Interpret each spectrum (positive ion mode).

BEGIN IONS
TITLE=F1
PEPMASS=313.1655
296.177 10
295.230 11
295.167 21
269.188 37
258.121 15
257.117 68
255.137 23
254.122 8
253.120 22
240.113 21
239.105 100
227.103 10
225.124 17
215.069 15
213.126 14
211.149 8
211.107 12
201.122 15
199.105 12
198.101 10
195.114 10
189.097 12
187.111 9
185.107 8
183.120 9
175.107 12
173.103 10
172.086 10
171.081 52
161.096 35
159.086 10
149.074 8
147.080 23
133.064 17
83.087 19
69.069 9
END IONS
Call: Probably not a sample metabolite as such: calcium adduct ion, CaC13H27N3O3+. Elutes at 10.5 min.

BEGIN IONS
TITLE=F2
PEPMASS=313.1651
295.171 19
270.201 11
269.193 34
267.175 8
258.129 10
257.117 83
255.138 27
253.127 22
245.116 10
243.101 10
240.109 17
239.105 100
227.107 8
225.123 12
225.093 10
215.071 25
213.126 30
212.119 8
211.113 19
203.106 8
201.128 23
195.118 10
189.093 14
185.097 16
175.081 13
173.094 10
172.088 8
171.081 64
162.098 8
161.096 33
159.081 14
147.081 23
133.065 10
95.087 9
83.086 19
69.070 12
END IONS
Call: Probably not a sample metabolite as such: calcium adduct ion, CaC13H27N3O3+. Elutes at 10.5 min.

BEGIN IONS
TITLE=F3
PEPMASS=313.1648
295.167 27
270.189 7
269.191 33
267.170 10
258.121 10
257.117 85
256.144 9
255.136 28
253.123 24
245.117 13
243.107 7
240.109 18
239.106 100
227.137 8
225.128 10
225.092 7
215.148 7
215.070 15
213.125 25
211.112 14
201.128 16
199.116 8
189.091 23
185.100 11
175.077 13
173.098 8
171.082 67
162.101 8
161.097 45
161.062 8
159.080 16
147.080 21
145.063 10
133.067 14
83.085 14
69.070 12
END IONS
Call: Probably not a sample metabolite as such: calcium adduct ion, CaC13H27N3O3+. Elutes at 10.5 min.

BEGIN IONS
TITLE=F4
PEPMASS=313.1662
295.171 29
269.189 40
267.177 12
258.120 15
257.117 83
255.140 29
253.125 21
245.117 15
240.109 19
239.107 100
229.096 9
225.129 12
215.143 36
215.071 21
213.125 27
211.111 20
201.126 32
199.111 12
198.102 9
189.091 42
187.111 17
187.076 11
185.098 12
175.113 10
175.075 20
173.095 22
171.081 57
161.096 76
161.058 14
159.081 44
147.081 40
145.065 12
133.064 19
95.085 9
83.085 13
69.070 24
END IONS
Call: Probably not a sample metabolite as such: calcium adduct ion, CaC13H27N3O3+. Elutes at 10.6 min.

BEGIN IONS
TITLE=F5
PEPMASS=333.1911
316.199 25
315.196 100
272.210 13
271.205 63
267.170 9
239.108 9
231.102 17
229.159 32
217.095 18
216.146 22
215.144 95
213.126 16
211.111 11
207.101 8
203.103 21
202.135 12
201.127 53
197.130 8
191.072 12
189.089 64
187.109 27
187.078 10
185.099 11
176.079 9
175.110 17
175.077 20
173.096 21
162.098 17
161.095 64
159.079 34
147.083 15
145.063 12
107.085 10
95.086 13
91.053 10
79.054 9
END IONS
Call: Probably not a sample metabolite as such: calcium adduct ion, CaC14H30N4ONa+. Elutes at 10.6 min.

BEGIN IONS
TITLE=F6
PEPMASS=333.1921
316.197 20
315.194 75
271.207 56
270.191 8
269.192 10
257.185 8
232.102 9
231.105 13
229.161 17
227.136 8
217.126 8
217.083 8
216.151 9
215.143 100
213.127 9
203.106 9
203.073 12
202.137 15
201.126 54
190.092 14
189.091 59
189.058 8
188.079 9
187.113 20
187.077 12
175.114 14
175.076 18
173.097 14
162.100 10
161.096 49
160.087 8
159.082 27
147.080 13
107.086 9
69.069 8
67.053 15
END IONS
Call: Probably not a sample metabolite as such: calcium adduct ion, CaC14H30N4ONa+. Elutes at 10.6 min.

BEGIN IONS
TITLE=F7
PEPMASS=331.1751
315.195 17
313.184 19
285.190 10
271.206 9
270.194 8
269.190 47
257.186 15
257.116 11
255.139 8
231.133 8
230.129 8
229.127 16
225.126 11
217.122 8 C14H17O2+
215.146 20
215.105 13 C14H15O2+
213.125 19 C15H17O+
211.110 11 C15H15O+
205.086 10
203.108 31 C13H15O2+
201.129 53 C14H17O+
190.095 16
189.092 100
187.109 31 C13H15O+
175.077 35 C11H11O2+
173.096 18 C12H13O+
171.081 12 C12H11O+
162.101 18
161.095 88 C11H13O+
159.082 31 C11H11O+
147.081 31 C10H11O+
145.068 12
133.091 8
133.065 12 C9H9O+
107.086 10 C8H11+
95.087 18
END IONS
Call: Tentative composition C16H27O7+. The call may need more than this one scan. Elutes at 10.6 min.

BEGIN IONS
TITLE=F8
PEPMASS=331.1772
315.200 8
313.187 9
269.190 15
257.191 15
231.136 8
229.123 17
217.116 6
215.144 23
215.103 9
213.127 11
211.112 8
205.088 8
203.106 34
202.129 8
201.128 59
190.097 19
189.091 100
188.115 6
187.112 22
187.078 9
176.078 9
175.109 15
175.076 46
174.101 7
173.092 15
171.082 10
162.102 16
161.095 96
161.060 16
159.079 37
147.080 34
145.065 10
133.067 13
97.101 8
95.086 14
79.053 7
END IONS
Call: Probably not a sample metabolite as such: calcium adduct ion, CaC16H32O2Cl+. Elutes at 10.7 min.

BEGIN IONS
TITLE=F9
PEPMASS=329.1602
316.061 7
313.181 15
311.220 7
311.166 14
269.181 11
257.186 12
239.105 13 C16H15O2+ (H10O5 lost)
229.123 15 C15H17O2+
225.131 10 C9H21O6+
215.146 11
215.102 15
213.164 7
213.128 13 C15H17O+
205.082 11
204.102 8
203.106 21 C13H15O2+
202.135 8
201.125 48 C14H17O+
197.094 7 C14H13O+
190.092 9
189.091 100
187.110 23 C13H15O+
187.076 14
185.095 7 C13H13O+
175.078 37
173.102 10
171.079 7 C12H11O+
161.097 80 C11H13O+
161.060 16 C10H9O2+
159.080 26 C11H11O+
147.081 38 C10H11O+
145.064 12 C10H9O+
133.063 7
123.079 8 C8H11O+
95.085 10 C7H11+
83.099 6
END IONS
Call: Tentative composition C16H25O7+. Elutes at 10.7 min.

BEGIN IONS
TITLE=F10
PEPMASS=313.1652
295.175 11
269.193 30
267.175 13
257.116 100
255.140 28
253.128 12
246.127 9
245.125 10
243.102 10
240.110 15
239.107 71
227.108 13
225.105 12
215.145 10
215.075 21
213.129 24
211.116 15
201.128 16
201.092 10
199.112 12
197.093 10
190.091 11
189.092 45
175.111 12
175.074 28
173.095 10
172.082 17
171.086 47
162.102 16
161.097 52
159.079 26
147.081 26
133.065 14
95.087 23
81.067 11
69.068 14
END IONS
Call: Probably not a sample metabolite as such: calcium adduct ion, CaC13H27N3O3+. Elutes at 11.0 min.

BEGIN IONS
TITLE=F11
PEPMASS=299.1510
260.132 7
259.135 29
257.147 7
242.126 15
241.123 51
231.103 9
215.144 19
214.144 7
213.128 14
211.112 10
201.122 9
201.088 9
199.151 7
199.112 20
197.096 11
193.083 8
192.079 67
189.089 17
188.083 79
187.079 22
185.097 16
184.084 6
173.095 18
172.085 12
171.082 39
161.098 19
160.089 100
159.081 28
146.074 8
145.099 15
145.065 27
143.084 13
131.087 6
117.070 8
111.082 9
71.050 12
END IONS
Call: Probably not a sample metabolite as such: calcium adduct ion, CaC12H28O4Na+. Elutes at 12.2 min.

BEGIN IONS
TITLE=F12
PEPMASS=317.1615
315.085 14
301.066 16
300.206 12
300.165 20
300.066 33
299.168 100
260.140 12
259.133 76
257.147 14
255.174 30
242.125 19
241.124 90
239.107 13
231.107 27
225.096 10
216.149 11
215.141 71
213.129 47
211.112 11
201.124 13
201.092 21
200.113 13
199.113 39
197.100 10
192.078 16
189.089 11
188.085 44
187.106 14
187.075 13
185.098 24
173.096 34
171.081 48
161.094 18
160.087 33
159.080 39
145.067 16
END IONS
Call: Probably not a sample metabolite as such: calcium adduct ion, CaC14H29O5+. Elutes at 12.2 min.

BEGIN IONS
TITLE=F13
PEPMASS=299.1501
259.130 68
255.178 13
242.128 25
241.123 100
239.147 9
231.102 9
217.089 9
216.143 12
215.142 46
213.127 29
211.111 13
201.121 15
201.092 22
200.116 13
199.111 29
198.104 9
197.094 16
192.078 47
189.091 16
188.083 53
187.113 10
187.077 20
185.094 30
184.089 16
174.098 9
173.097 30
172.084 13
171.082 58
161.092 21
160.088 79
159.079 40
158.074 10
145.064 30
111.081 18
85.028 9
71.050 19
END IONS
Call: Probably not a sample metabolite as such: calcium adduct ion, CaC12H28O4Na+. Elutes at 12.2 min.

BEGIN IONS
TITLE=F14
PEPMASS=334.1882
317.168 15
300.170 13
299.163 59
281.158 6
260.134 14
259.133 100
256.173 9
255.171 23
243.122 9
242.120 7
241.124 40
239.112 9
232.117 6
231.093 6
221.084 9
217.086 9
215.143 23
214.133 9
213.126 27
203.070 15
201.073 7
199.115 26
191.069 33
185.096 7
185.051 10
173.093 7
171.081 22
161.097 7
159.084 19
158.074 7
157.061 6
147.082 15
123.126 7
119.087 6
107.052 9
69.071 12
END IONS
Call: Probably not a sample metabolite as such: calcium adduct ion, CaC15H31N2O2Na+. Elutes at 12.3 min.

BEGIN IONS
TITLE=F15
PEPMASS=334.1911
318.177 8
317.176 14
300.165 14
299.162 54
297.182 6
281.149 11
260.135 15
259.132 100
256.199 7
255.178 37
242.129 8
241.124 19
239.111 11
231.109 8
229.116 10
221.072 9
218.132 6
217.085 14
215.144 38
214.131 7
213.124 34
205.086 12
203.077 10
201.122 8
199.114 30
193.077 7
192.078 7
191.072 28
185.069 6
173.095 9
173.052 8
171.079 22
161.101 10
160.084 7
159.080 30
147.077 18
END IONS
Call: Probably not a sample metabolite as such: calcium adduct ion, CaC15H31N2O2Na+. Elutes at 12.3 min.

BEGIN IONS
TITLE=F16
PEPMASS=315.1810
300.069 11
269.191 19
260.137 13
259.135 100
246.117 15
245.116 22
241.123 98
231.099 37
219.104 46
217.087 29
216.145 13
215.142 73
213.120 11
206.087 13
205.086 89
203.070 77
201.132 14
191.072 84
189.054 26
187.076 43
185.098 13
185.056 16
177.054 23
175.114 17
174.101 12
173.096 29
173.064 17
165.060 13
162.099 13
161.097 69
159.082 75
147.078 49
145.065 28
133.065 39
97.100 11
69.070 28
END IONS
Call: Probably not a sample metabolite as such: calcium adduct ion, CaC13H32O4Na+. Elutes at 12.7 min.

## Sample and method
Source: Eremophila phillipsii
MS platform: micrOTOF-Q II
Preparation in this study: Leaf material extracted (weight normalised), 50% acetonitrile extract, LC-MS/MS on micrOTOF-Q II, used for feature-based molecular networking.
Sample metadata: setting: eremean; phylogenetic clade: h14; material: leaf extract
Project: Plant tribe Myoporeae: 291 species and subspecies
